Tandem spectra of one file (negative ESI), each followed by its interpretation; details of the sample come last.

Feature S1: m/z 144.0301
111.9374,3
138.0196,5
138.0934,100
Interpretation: Tentative composition C5H6NO4-. Some main peaks are unassigned, so the spectrum may be mixed.

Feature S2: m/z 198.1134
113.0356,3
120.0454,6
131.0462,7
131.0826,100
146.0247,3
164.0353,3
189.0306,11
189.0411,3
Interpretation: Tentative composition C10H16NO3-. Some main peaks are unassigned, so the spectrum may be mixed.

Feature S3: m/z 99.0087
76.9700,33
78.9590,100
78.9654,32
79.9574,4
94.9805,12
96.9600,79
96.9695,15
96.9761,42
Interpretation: Reads as inorganic or metal-containing ion. (p = 0.80).
